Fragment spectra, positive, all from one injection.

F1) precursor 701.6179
308.297, 44
355.304, 94
367.304, 38
384.327, 1000 "C26H42NO+"
385.330, 344
386.331, 31
401.353, 523 "C26H45N2O+"
402.358, 150
601.520, 43 "C39H69O4+"
603.537, 68
665.598, 371 "C44H77N2O2+ (loss of 2 H2O)"
666.602, 194 "C44H78N2O2+•"
667.608, 47
Assignment: Tentative composition C44H81N2O4+. tR 573 s.
Ranked candidates for C44H80N2O4 [M+H]+: CCCCCCC(O)CCCCCCCCCCC(=O)NCc1cccc(CNC(=O)CCCCCCCCCCC(O)CCCCCC)c1 0.28 | CCCCCCC(O)CCCCCCCCCCC(=O)NCc1ccc(CNC(=O)CCCCCCCCCCC(O)CCCCCC)cc1 0.17 | CCCCCCCC(O)CCCCCCCCCC(=O)NCc1cccc(CNC(=O)CCCCCCCCCC(O)CCCCCCC)c1 0.03 | something else 0.52

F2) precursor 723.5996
308.290, 31 "C18H39NNaO+"
309.301, 28
310.301, 21
313.274, 13 "C19H37O3+"
604.535, 7
625.502, 10
685.440, 9
723.601, 1000 "precursor"
Assignment: Tentative composition C44H80N2NaO4+. This ion alone may not settle the call. tR 574 s.

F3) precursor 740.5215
184.072, 96
306.278, 229
308.295, 884 "C20H38NO+"
309.298, 59
313.273, 143 "C19H37O3+"
415.222, 58
428.249, 57
433.233, 1000
434.235, 264
459.249, 87
599.516, 73
601.531, 49 "C36H74O4P+"
603.533, 145 "C37H72NaO4+"
740.517, 151 "precursor"
Assignment: Tentative composition C39H76NNaO8P+. tR 578 s.
Ranked candidates for C39H76NO8P [M+Na]+: CCCCCCC=CCCCCCCCCCC(=O)NCCOP(=O)(O)OCC(O)COC(=O)CCCCCCCCCCCCCCC 0.50 | something else 0.50

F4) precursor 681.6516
100.113, 95 "C6H14N+"
364.357, 211 "C24H46NO+"
365.362, 74
381.386, 1000 "C24H49N2O+"
382.387, 242
645.632, 606 "C42H81N2O2+ (loss of 2 H2O)"
646.634, 301
647.639, 63
663.631, 47
Assignment: [M+H]+ of C42H84N2O4; a weak lead is CCCCCCC(O)CCCCCCCCCCC(=O)NCCCCCCNC(=O)CCCCCCCCCCC(O)CCCCCC or something close to it. Likely class: Fatty Acyls. tR 579 s.
Ranked candidates for C42H84N2O4 [M+H]+: CCCCCCC(O)CCCCCCCCCCC(=O)NCCCCCCNC(=O)CCCCCCCCCCC(O)CCCCCC 0.51 | CCCCCCCCC(O)CCCCCCCCC(=O)NCCCCCCNC(=O)CCCCCCCCC(O)CCCCCCCC 0.04 | something else 0.45

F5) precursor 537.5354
281.294, 176 "C18H37N2+"
282.279, 1000 "C18H36NO+"
283.282, 194
299.305, 227 "C18H39N2O+"
300.309, 35
336.802, 44
537.536, 37 "precursor"
Assignment: [M+H]+ of C34H68N2O2; a weak lead is N-[2-(hexadecanoylamino)ethyl]hexadecanamide, CCCCCCCCCCCCCCCC(=O)NCCNC(=O)CCCCCCCCCCCCCCC or something close to it. Likely class: Fatty Acyls. A better scan would help confirm this. tR 651 s.
Ranked candidates for C34H68N2O2 [M+H]+: N-[2-(hexadecanoylamino)ethyl]hexadecanamide, CCCCCCCCCCCCCCCC(=O)NCCNC(=O)CCCCCCCCCCCCCCC 0.60 | something else 0.40

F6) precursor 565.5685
281.294, 158 "C18H37N2+"
282.280, 903 "C18H36NO+"
283.284, 185
299.306, 247 "C18H39N2O+"
300.311, 80
309.325, 162 "C20H41N2+"
310.311, 1000 "C20H40NO+"
311.314, 350
312.321, 36
327.337, 233 "C20H43N2O+"
328.340, 69
565.564, 66 "precursor"
Assignment: [M+H]+ of C36H72N2O2; a weak lead is N-[2-(hexadecanoylamino)ethyl]octadecanamide, CCCCCCCCCCCCCCCCCC(=O)NCCNC(=O)CCCCCCCCCCCCCCC or something close to it. Likely class: Fatty Acyls. tR 667 s.
Ranked candidates for C36H72N2O2 [M+H]+: N-[2-(hexadecanoylamino)ethyl]octadecanamide, CCCCCCCCCCCCCCCCCC(=O)NCCNC(=O)CCCCCCCCCCCCCCC 0.43 | something else 0.57

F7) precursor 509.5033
226.216, 129 "C14H28NO+"
243.241, 38
253.266, 69
254.248, 912 "C16H32NO+"
255.250, 207
271.275, 163 "C16H35N2O+"
281.295, 136 "C18H37N2+"
282.279, 1000 "C18H36NO+"
283.282, 208
299.307, 166
310.311, 133 "C20H40NO+"
311.317, 50
426.802, 38
509.501, 52 "precursor"
Assignment: [M+H]+ of C32H64N2O2; a weak lead is N-[2-(tetradecanoylamino)ethyl]hexadecanamide, CCCCCCCCCCCCCCCC(=O)NCCNC(=O)CCCCCCCCCCCCC or something close to it. Likely class: Fatty Acyls. tR 669 s.
Ranked candidates for C32H64N2O2 [M+H]+: N-[2-(tetradecanoylamino)ethyl]hexadecanamide, CCCCCCCCCCCCCCCC(=O)NCCNC(=O)CCCCCCCCCCCCC 0.50 | something else 0.50

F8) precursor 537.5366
281.296, 137 "C18H37N2+"
282.279, 1000 "C18H36NO+"
283.283, 174
299.306, 173 "C18H39N2O+"
300.310, 38
537.536, 31 "precursor"
Assignment: [M+H]+ of C34H68N2O2; a weak lead is N-[2-(hexadecanoylamino)ethyl]hexadecanamide, CCCCCCCCCCCCCCCC(=O)NCCNC(=O)CCCCCCCCCCCCCCC or something close to it. Likely class: Fatty Acyls. tR 718 s.
Ranked candidates for C34H68N2O2 [M+H]+: N-[2-(hexadecanoylamino)ethyl]hexadecanamide, CCCCCCCCCCCCCCCC(=O)NCCNC(=O)CCCCCCCCCCCCCCC 0.68 | something else 0.32

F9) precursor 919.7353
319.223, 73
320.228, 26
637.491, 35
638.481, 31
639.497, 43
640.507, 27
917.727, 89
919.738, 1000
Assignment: Tentative composition C57H100NaO7+. tR 748 s.

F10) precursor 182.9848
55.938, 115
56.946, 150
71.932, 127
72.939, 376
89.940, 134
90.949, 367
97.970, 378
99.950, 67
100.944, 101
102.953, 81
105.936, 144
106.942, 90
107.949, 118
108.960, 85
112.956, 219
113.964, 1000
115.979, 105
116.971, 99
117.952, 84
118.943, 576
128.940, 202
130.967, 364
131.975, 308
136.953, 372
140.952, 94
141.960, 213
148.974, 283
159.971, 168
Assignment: Reads as inorganic or metal-containing ion. tR 810 s.

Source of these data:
Mass spectrometer: maXis
Method: C18 UHPLC, positive mode, maXis Impact
Run type: blank
Title: GFOP - Food - plate25 complex mixed
